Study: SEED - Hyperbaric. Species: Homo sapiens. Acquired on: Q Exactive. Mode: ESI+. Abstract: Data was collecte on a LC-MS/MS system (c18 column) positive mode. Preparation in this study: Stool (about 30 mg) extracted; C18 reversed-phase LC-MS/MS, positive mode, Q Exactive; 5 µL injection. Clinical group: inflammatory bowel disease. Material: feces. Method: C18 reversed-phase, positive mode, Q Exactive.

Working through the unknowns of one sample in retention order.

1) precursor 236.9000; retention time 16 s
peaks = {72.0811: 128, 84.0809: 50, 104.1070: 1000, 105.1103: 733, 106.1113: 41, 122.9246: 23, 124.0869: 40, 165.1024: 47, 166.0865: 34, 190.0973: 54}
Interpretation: No confident formula. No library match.

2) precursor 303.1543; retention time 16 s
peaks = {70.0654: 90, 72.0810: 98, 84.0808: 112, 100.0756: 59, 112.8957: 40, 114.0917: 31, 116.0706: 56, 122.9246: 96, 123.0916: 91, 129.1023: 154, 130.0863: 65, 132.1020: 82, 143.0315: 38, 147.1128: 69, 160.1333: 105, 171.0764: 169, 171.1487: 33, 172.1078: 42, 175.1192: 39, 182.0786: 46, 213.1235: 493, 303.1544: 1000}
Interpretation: Neutral losses: C6H12O6 to 123.0916, C8H13NO5 to 100.0756. Formula candidates: C13H23N2O6+ (81% of fragment height). Top candidate: [M+H]+ of C13H22N2O6. Under C13H23N2O6+: assigned ions: 213.1235 C10H17N2O3+, 171.1487 C9H19N2O+, 171.0764 C7H11N2O3+, 160.1333 C8H18NO2+, 147.1128 C6H15N2O2+, 132.1020 C6H14NO2+, 130.0863 C6H12NO2+, 129.1023 C6H13N2O+, 123.0916 C7H11N2+, 116.0706 C5H10NO2+, 114.0917 C6H12NO+, 100.0756 C5H10NO+, 84.0808 C5H10N+, 72.0810 C4H10N+, 70.0654 C4H8N+. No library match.

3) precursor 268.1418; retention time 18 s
peaks = {56.0499: (238, "C3H6N+"), 72.0811: (534, "C4H10N+"), 74.0603: (544, "C3H8NO+"), 84.0809: (580, "C5H10N+"), 86.0964: (131, "C5H12N+"), 98.0964: (217, "C6H12N+"), 110.0713: (364, "C5H8N3+"), 116.1070: (339, "C6H14NO+"), 118.0863: (231, "C5H12NO2+"), 122.0713: (1000, "C6H8N3+"), 123.0750: 192, 130.0863: (326, "C6H12NO2+"), 136.0617: (465, "C5H6N5+"), 137.0457: (139, "C5H5N4O+"), 145.0647: 430, 146.0438: 151, 156.0772: (232, "C6H10N3O2+"), 178.0857: 155, 190.0861: 524, 191.0900: 147, 208.0965: 204, 225.1237: 353}
Interpretation: Ion C11H18N5O3+, likely [M+H]+ of C11H17N5O3; structure open. A better scan would help confirm this. Estimated probability 0.72.

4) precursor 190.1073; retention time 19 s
peaks = {55.0547: (183, "C4H7+"), 60.0812: (62, "C3H10N+"), 72.0810: (406, "C4H10N+"), 73.0843: 39, 74.0603: (91, "C3H8NO+"), 83.0492: (97, "C5H7O+"), 84.0809: (309, "C5H10N+"), 90.0550: (246, "C3H8NO2+"), 98.0964: (99, "C6H12N+ (loss of C2H4O4)"), 101.0597: (599, "C5H9O2+ (loss of C3H7NO2)"), 112.0757: (63, "C6H10NO+ (loss of C2H6O3)"), 118.0862: (40, "C5H12NO2+ (loss of C3H4O2)"), 126.0914: (1000, "C7H12NO+ (loss of CH2O2 + H2O)"), 127.0947: 70, 129.1022: 45, 130.0499: (83, "C5H8NO3+ (loss of C3H8O)"), 130.0862: (73, "C6H12NO2+ (loss of C2H4O2)"), 144.1020: (420, "C7H14NO2+ (loss of CH2O2)"), 144.1383: 55, 154.0863: (51, "C8H12NO2+ (loss of 2 H2O)"), 172.0968: (52, "C8H14NO3+ (loss of H2O)"), 190.1072: (433, "C8H16NO4+ (precursor)")}
Interpretation: Composition C8H16NO4+; not identified further. A better scan would help confirm this. Estimated probability 0.97.

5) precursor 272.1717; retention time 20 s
peaks = {60.0561: 139, 70.0654: (948, "C4H8N+"), 72.0811: (121, "C4H10N+"), 84.0809: (571, "C5H10N+"), 110.0713: (99, "C5H8N3+"), 112.0870: (151, "C5H10N3+"), 116.0706: (375, "C5H10NO2+"), 128.0707: (113, "C6H10NO2+"), 129.1021: (75, "C6H13N2O+"), 130.0864: (330, "C6H12NO2+"), 137.0459: (555, "C5H5N4O+"), 141.0658: (376, "C6H9N2O2+"), 156.0766: (130, "C6H10N3O2+"), 157.1085: (84, "C6H13N4O+"), 158.0928: (167, "C6H12N3O2+"), 166.0976: (75, "C8H12N3O+"), 175.1190: (416, "C6H15N4O2+ (loss of C5H7NO)"), 213.1233: (196, "C10H17N2O3+ (loss of CH5N3)"), 226.1199: 94, 254.0996: 79, 255.1430: 123, 272.1719: (1000, "C11H22N5O3+ (precursor)")}
Interpretation: Likely Prolylarginine, N=C(N)NCCCC(NC(=O)C1CCCN1)C(=O)O or a close isomer (C11H21N5O3, [M+H]+). Likely class: Carboxylic acids and derivatives. Estimated probability 0.74.
Chance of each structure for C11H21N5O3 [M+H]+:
NC(N)=NCCCC(N)C(=O)N1CCCC1C(=O)O, p=26%
Prolylarginine, N=C(N)NCCCC(NC(=O)C1CCCN1)C(=O)O, p=11%
not listed, p=63%

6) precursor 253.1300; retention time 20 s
peaks = {70.0654: (134, "C4H8N+"), 72.0810: (208, "C4H10N+"), 81.0449: (140, "C4H5N2+"), 84.0445: (58, "C4H6NO+"), 84.0809: (493, "C5H10N+"), 86.0965: (160, "C5H12N+"), 101.0597: (84, "C5H9O2+"), 110.0713: (428, "C5H8N3+"), 116.0706: (138, "C5H10NO2+"), 118.0863: (325, "C5H12NO2+"), 122.0713: (193, "C6H8N3+"), 124.0757: 58, 124.0868: (67, "C6H10N3+"), 129.1022: (102, "C6H13N2O+"), 130.0863: (187, "C6H12NO2+"), 136.0758: (91, "C8H10NO+"), 137.0458: (1000, "C5H5N4O+"), 138.0663: (61, "C6H8N3O+"), 156.0768: (73, "C6H10N3O2+ (loss of C5H7NO)"), 163.1231: (55, "C10H15N2+ (loss of CH2N2O3)"), 197.0557: 474, 235.1212: 190}
Interpretation: [M+H]+ of C11H16N4O3; a weak lead is Histidylproline, NC(Cc1c[nH]cn1)C(=O)N1CCCC1C(=O)O or something close to it. Likely class: Carboxylic acids and derivatives. Estimated probability 0.56.
Chance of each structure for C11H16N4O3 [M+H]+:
Histidylproline, NC(Cc1c[nH]cn1)C(=O)N1CCCC1C(=O)O, p=32%
Pro-His, O=C(O)C(Cc1cnc[nH]1)NC(=O)C1CCCN1, p=9%
not listed, p=59%

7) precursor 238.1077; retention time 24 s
peaks = {70.0655: (38, "C4H8N+"), 72.0810: (43, "C4H10N+"), 84.0809: (55, "C5H10N+"), 86.0965: (43, "C5H12N+"), 123.0441: 25, 129.1022: 31, 136.0758: (264, "C8H10NO+"), 146.0601: (92, "C9H8NO+ (loss of C3H8O3)"), 147.0636: 24, 165.0547: (131, "C9H9O3+ (loss of C3H7NO)"), 167.1180: 19, 174.0914: (76, "C11H12NO+ (loss of CH2O2 + H2O)"), 182.0813: (142, "C9H12NO3+ (loss of C3H4O)"), 192.1014: (119, "C11H14NO2+ (loss of CH2O2)"), 192.1141: 79, 193.0970: 90, 195.1128: 31, 202.0861: (76, "C12H12NO2+ (loss of 2 H2O)"), 220.0970: (874, "C12H14NO3+ (loss of H2O)"), 221.1011: 50, 238.1069: (1000, "C12H16NO4+ (precursor)")}
Interpretation: Likely 3-(4-hydroxyphenyl)-2-(propanoylamino)propanoic acid, CCC(=O)NC(Cc1ccc(O)cc1)C(=O)O or a close isomer (C12H15NO4, [M+H]+). Likely class: Carboxylic acids and derivatives. Estimated probability 0.74.
Chance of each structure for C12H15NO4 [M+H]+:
3-(4-hydroxyphenyl)-2-(propanoylamino)propanoic acid, CCC(=O)NC(Cc1ccc(O)cc1)C(=O)O, p=48%
not listed, p=52%

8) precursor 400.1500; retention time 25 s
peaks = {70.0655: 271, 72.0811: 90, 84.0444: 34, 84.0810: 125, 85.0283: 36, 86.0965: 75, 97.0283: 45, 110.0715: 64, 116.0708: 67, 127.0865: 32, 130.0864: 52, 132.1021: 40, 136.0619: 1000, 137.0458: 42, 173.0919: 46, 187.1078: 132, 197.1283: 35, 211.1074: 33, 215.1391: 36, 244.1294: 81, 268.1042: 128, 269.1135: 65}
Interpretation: Small ions: 136.0619 C5H6N5+, 130.0864 C6H12NO2+, 116.0708 C5H10NO2+, 86.0965 C5H12N+, 84.0810 C5H10N+, 72.0811 C4H10N+, 70.0655 C4H8N+. No confident formula. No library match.

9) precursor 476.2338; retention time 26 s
peaks = {59.0496: (89, "C3H7O+"), 72.0811: 128, 81.0336: (73, "C5H5O+"), 84.0810: 46, 85.0285: (412, "C4H5O2+"), 86.0965: 83, 87.0441: (184, "C4H7O2+"), 97.0285: (640, "C5H5O2+"), 99.0441: (83, "C5H7O2+"), 101.0598: (89, "C5H9O2+"), 103.0390: (89, "C4H7O3+"), 113.0597: (800, "C6H9O2+"), 117.0547: (58, "C5H9O3+"), 127.0391: (73, "C6H7O3+"), 127.0753: (87, "C7H11O2+"), 129.1022: 72, 139.0754: (82, "C8H11O2+"), 143.0704: (1000, "C7H11O3+"), 155.0703: (250, "C8H11O3+"), 167.0705: (59, "C9H11O3+"), 185.0810: (580, "C9H13O4+"), 203.0914: (219, "C9H15O5+")}
Interpretation: Ion C18H38NO13+, likely [M+NH4]+ of C18H34O13; structure open. Estimated probability 0.87.

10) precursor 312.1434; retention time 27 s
peaks = {70.0655: (137, "C4H8N+"), 72.0811: (47, "C4H10N+"), 84.0445: (73, "C4H6NO+"), 84.0809: (77, "C5H10N+"), 86.0965: (25, "C5H12N+"), 116.0706: (48, "C5H10NO2+"), 120.0808: (72, "C8H10N+"), 130.0866: (31, "C6H12NO2+"), 136.0759: (144, "C8H10NO+"), 165.0549: (51, "C9H9O3+"), 166.0862: (44, "C9H12NO2+"), 169.1339: 31, 182.0813: (88, "C9H12NO3+"), 197.1281: 34, 213.0917: (50, "C14H13O2+ (loss of CH9NO4)"), 213.1235: 78, 230.1176: (135, "C14H16NO2+ (loss of CH6O4)"), 247.1075: 71, 248.1289: (205, "C14H18NO3+ (loss of CH2O2 + H2O)"), 258.1122: (104, "C15H16NO3+ (loss of 3 H2O)"), 293.1144: 44, 312.1434: (1000, "C15H22NO6+ (precursor)")}
Interpretation: Ion C15H22NO6+, likely [M+H]+ of C15H21NO6; structure open. Estimated probability 0.75.
Chance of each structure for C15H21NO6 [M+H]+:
Domoic acid, CC(=CC=CC(C)C(=O)O)C1CNC(C(=O)O)C1CC(=O)O, p=13%
not listed, p=87%

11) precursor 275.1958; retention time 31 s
peaks = {70.0654: (73, "C4H8N+"), 72.0811: (74, "C4H10N+"), 84.0446: 40, 84.0809: (307, "C5H10N+"), 86.0965: (1000, "C5H12N+"), 87.0998: 102, 120.0806: (47, "C8H10N+"), 124.1121: 39, 129.1020: (45, "C6H13N2O+"), 130.0863: (757, "C6H12NO2+"), 132.1019: (92, "C6H14NO2+"), 142.1227: (57, "C8H16NO+"), 157.1337: (672, "C8H17N2O+"), 158.1183: (69, "C8H16NO2+"), 158.1375: 114, 173.1287: (74, "C8H17N2O2+"), 185.1286: (209, "C9H17N2O2+ (loss of C4H10O2)"), 187.1445: (51, "C9H19N2O2+ (loss of C4H8O2)"), 205.1547: (56, "C9H21N2O3+ (loss of C4H6O)"), 229.1549: (40, "C11H21N2O3+ (loss of C2H6O)"), 257.1854: (54, "C13H25N2O3+ (loss of H2O)"), 275.1959: (327, "C13H27N2O4+ (precursor)")}
Interpretation: Ion C13H27N2O4+, likely [M+H]+ of C13H26N2O4; structure open. Estimated probability 0.75.

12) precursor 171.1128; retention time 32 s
peaks = {69.0702: 34, 70.0654: 40, 72.0447: (57, "C3H6NO+ (loss of C5H9NO)"), 72.0812: 21, 75.0555: (108, "C2H7N2O+ (loss of C6H8O)"), 84.0811: 27, 86.0965: (1000, "C5H12N+ (loss of C3H3NO2)"), 87.0996: 27, 88.9526: 43, 89.0710: (76, "C3H9N2O+ (loss of C5H6O)"), 96.0681: 30, 98.0601: 26, 111.0551: 20, 115.0863: 26, 124.0757: (51, "C7H10NO+ (loss of CH5NO)"), 125.0709: (53, "C6H9N2O+ (loss of C2H6O)"), 130.9666: 33, 138.1026: 86, 143.1179: (270, "C7H15N2O+ (loss of CO)"), 148.9770: 82, 152.0711: 26, 152.0906: 24}
Interpretation: Ion C8H15N2O2+, likely [M+H]+ of C8H14N2O2; structure open. Estimated probability 0.78.

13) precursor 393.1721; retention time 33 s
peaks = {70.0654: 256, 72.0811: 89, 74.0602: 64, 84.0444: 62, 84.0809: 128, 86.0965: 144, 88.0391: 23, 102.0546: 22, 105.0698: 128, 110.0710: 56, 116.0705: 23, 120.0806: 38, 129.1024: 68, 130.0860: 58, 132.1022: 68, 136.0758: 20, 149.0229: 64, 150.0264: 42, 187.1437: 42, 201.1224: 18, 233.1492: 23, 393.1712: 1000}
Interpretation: Small ions: 136.0758 C8H10NO+, 132.1022 C6H14NO2+, 129.1024 C6H13N2O+, 120.0806 C8H10N+, 116.0705 C5H10NO2+, 110.0710 C5H8N3+, 105.0698 C8H9+, 102.0546 C4H8NO2+, 88.0391 C3H6NO2+, 86.0965 C5H12N+, 84.0809 C5H10N+, 84.0444 C4H6NO+, 74.0602 C3H8NO+, 72.0811 C4H10N+, 70.0654 C4H8N+. No confident formula. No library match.

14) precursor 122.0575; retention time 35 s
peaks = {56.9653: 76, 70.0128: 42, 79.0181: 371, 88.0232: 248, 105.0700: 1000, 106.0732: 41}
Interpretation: No confident formula. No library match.

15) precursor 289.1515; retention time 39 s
peaks = {60.0449: (46, "C2H6NO+"), 70.0655: (59, "C4H8N+"), 72.0811: (79, "C4H10N+"), 74.0603: (58, "C3H8NO+"), 84.0444: (28, "C4H6NO+"), 84.0809: (78, "C5H10N+"), 86.0602: (43, "C4H8NO+"), 86.0965: (266, "C5H12N+"), 98.0961: (28, "C6H12N+"), 113.0709: (59, "C5H9N2O+"), 116.0706: (38, "C5H10NO2+"), 130.0863: (39, "C6H12NO2+"), 131.0816: (321, "C5H11N2O2+"), 132.1019: (132, "C6H14NO2+"), 144.1020: (113, "C7H14NO2+"), 159.0765: (161, "C6H11N2O3+"), 174.0530: (32, "C8H9NNaO2+"), 185.1657: (32, "C10H21N2O+"), 230.0787: (207, "C11H13NNaO3+ (loss of C3H9N)"), 243.0801: 62, 271.0806: 37, 289.1518: (1000, "C14H22N2NaO3+ (precursor)")}
Interpretation: Ion formula probably C14H22N2NaO3+. Estimated probability 0.78.
Chance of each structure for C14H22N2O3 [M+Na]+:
practolol, CC(=O)Nc1ccc(OCC(O)CNC(C)C)cc1, p=47%
not listed, p=53%

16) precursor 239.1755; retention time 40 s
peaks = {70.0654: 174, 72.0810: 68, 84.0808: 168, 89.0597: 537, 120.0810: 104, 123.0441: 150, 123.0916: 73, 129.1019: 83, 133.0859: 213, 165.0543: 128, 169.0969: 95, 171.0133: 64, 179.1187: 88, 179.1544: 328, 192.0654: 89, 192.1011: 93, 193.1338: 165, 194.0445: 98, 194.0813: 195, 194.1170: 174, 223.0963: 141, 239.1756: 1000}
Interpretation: Neutral losses: C2H7N to 194.1170, C2H6O to 193.1338, C2H4O2 to 179.1544. Small ions: 123.0916 C7H11N2+, 123.0441 C7H7O2+, 120.0810 C8H10N+, 89.0597 C4H9O2+, 84.0808 C5H10N+, 72.0810 C4H10N+, 70.0654 C4H8N+. No confident formula. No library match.

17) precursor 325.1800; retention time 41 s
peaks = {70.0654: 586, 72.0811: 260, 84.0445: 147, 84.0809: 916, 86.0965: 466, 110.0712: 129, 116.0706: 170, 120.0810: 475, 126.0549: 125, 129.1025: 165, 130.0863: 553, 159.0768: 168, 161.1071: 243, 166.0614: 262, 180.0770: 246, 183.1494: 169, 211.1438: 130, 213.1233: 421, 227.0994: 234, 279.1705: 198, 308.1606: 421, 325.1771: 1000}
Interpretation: Small ions: 161.1071 C10H13N2+, 130.0863 C6H12NO2+, 129.1025 C6H13N2O+, 120.0810 C8H10N+, 116.0706 C5H10NO2+, 110.0712 C5H8N3+, 86.0965 C5H12N+, 84.0809 C5H10N+, 84.0445 C4H6NO+, 72.0811 C4H10N+, 70.0654 C4H8N+. No confident formula. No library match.

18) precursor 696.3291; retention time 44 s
peaks = {59.0496: (80, "C3H7O+"), 81.0336: 35, 85.0285: (420, "C4H5O2+"), 87.0441: (48, "C4H7O2+"), 97.0285: (715, "C5H5O2+"), 99.0439: (42, "C5H7O2+"), 101.0597: (86, "C5H9O2+"), 103.0387: (51, "C4H7O3+"), 113.0597: (399, "C6H9O2+"), 117.0545: 26, 127.0391: (46, "C6H7O3+"), 127.0752: (93, "C7H11O2+"), 143.0703: (1000, "C7H11O3+"), 144.0731: 24, 155.0701: (127, "C8H11O3+"), 167.0719: 25, 185.0810: (431, "C9H13O4+"), 203.0914: (264, "C9H15O5+"), 221.1022: (46, "C9H17O6+"), 293.7660: 28, 307.1266: 24, 669.9811: 25}
Interpretation: Ion C27H54NO19+, likely [M+NH4]+ of C27H50O19; structure open. Estimated probability 0.81.

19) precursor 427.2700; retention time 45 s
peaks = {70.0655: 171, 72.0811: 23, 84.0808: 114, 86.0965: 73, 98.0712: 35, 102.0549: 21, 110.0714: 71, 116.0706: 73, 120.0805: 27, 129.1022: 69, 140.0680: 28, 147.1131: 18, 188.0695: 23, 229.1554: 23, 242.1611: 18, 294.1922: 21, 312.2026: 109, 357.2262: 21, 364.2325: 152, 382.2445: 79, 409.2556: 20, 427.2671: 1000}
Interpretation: Small ions: 147.1131 C6H15N2O2+, 129.1022 C6H13N2O+, 120.0805 C8H10N+, 116.0706 C5H10NO2+, 110.0714 C5H8N3+, 102.0549 C4H8NO2+, 98.0712 C4H8N3+, 86.0965 C5H12N+, 84.0808 C5H10N+, 72.0811 C4H10N+, 70.0655 C4H8N+. No confident formula. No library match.

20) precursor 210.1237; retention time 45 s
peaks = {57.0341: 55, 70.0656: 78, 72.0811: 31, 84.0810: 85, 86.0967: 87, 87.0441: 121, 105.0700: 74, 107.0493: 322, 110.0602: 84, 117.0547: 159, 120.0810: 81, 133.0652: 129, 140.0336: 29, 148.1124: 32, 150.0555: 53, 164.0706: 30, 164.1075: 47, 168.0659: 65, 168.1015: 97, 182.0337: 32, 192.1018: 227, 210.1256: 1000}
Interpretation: Small ions: 164.1075 C10H14NO+, 148.1124 C10H14N+, 120.0810 C8H10N+, 110.0602 C6H8NO+, 107.0493 C7H7O+, 105.0700 C8H9+, 87.0441 C4H7O2+, 86.0967 C5H12N+, 84.0810 C5H10N+, 72.0811 C4H10N+, 70.0656 C4H8N+, 57.0341 C3H5O+. No confident formula. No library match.

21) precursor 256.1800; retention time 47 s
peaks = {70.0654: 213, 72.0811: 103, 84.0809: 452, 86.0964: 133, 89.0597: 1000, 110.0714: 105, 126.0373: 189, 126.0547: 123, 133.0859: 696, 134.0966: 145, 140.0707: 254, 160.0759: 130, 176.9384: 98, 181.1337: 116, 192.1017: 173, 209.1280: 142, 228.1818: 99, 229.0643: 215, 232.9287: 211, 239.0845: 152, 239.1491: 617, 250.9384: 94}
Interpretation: Small ions: 134.0966 C9H12N+, 110.0714 C5H8N3+, 86.0964 C5H12N+, 84.0809 C5H10N+, 72.0811 C4H10N+, 70.0654 C4H8N+. No confident formula. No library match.

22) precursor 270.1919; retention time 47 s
peaks = {70.0654: (190, "C4H8N+"), 72.0811: (180, "C4H10N+"), 84.0810: (203, "C5H10N+"), 86.0966: (206, "C5H12N+"), 87.0441: (188, "C4H7O2+"), 89.0598: 380, 103.0390: 678, 110.0716: (173, "C5H8N3+"), 116.0707: (104, "C5H10NO2+"), 121.0859: 173, 127.0392: 91, 131.0702: 178, 133.0859: 327, 154.0863: (102, "C8H12NO2+"), 164.1185: (123, "C9H14N3+"), 183.1488: (280, "C10H19N2O+ (loss of C2H5N3O)"), 207.1234: (253, "C10H15N4O+ (loss of C2H9NO)"), 211.1441: (837, "C11H19N2O2+ (loss of CH5N3)"), 235.1184: 143, 253.1284: 255, 253.1660: (104, "C12H21N4O2+ (loss of NH3)"), 270.1926: (1000, "C12H24N5O2+ (precursor)")}
Interpretation: Ion formula probably C12H24N5O2+. Estimated probability 0.71.
Chance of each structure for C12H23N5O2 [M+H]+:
cyclo(L-Leu-Arg), CC(C)CC1NC(=O)C(CCCNC(=N)N)NC1=O, p=30%
CCC(C)C1NC(=O)C(CCCNC(=N)N)NC1=O (in silico), p=5%
not listed, p=65%
